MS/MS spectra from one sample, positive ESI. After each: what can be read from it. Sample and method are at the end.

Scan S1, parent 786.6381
- SHORT (≤ 10 %): 367.322 [C23H43O3+],294.316 [C20H40N+],350.378 [C24H48N+],311.258 [C19H35O3+],97.101 [C7H13+],95.086 [C7H11+],135.117,423.384,321.315
- MEDIUM (10–50 %): 184.074 [C5H15NO4P+],392.293 [C20H43NO4P+],448.357 [C24H51NO4P+]
- TALL (> 50 %): 395.353 [C25H47O3+],339.290 [C21H39O3+]
Assignment: A weak lead: PE O-40:2, C45H88NO7P, [M+H]+. Confidence 0.62. Observed at 1502 s.

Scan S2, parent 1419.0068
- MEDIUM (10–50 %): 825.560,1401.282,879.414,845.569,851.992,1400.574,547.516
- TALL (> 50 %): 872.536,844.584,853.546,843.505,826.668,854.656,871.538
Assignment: Ion formula probably C77H146NO17P2+. Some main peaks are unassigned, so the spectrum may be mixed. Observed at 1504 s.

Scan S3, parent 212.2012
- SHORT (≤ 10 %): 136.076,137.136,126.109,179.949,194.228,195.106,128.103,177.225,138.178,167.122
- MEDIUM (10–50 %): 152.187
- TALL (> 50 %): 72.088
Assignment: Ion formula probably C13H26NO+. A better scan would help confirm this. Some main peaks are unassigned, so the spectrum may be mixed. Observed at 1504 s.

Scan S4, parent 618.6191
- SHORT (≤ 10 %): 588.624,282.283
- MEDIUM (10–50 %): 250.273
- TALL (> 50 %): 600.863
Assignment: Reads as inorganic or metal-containing ion. Confidence 0.80. Observed at 1506 s.

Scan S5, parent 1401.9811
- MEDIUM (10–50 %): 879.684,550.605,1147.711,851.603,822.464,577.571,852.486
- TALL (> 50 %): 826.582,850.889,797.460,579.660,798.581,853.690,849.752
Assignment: Ion formula probably C77H143O17P2+. Another ion of the same compound would help confirm this. Some main peaks are unassigned, so the spectrum may be mixed. Observed at 1506 s.

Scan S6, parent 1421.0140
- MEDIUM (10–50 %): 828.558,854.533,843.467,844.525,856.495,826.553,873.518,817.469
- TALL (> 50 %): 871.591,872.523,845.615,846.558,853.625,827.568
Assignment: Ion formula probably C77H146NO17P2+. What was isolated is the M+2 isotope of that ion. Observed at 1508 s.

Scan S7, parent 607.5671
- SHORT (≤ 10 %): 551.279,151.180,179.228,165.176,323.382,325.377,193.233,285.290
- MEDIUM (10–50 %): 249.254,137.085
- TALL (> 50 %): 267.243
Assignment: Ion formula C39H75O4+; adduct and structure open. A better scan would help confirm this. Some main peaks are unassigned, so the spectrum may be mixed. Observed at 1511 s.

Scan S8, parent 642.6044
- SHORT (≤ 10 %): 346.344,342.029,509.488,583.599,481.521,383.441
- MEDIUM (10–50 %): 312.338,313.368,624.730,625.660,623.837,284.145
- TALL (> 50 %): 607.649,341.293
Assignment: Ion formula probably C39H80NO5+. Observed at 1513 s.

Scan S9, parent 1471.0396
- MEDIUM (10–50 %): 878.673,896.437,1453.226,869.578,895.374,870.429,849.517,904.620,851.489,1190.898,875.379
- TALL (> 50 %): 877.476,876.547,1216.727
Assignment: Ion formula probably C81H150NO17P2+. Some main peaks are unassigned, so the spectrum may be mixed. Observed at 1521 s.

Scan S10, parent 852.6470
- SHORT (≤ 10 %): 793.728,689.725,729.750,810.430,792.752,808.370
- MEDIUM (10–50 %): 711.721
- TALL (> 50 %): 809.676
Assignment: Ion formula C47H92NNaO8P+; adduct and structure open. A better scan would help confirm this. Observed at 1521 s.

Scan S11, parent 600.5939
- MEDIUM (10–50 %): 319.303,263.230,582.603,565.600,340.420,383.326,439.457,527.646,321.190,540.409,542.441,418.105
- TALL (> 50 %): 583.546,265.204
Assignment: Ion formula probably C37H78NO4+. A better scan would help confirm this. Some main peaks are unassigned, so the spectrum may be mixed. Observed at 1523 s.

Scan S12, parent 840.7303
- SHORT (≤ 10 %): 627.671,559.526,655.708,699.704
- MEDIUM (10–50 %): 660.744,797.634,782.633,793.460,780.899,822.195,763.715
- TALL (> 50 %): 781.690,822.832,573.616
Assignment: Ion formula probably C50H98NO8+. Observed at 1524 s.

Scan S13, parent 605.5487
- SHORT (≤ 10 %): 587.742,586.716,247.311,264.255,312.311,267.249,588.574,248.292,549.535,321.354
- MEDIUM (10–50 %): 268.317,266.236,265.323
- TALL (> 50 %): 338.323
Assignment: Ion formula probably C37H74NaO4+. Another ion of the same compound would help confirm this. Observed at 1525 s.

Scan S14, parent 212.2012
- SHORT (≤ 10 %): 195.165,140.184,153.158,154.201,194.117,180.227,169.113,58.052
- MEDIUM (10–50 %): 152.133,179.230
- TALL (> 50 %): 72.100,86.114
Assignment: Ion formula probably C13H26NO+. Some main peaks are unassigned, so the spectrum may be mixed. Observed at 1526 s.

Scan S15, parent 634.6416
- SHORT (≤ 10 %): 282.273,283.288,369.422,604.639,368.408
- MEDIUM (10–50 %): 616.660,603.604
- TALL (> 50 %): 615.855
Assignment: Ion formula C42H82NO2+; adduct and structure open. What was isolated is the M+2 isotope of that ion. Observed at 1529 s.

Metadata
Source: Homo sapiens
MS platform: LTQ Orbitrap Velos
Preparation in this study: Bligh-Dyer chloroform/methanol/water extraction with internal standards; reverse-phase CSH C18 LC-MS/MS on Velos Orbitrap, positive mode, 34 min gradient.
Sample metadata: material: cells; time: 48 h; strain: HEK293T; treatment: viral protein NSP1 plasmid
Project: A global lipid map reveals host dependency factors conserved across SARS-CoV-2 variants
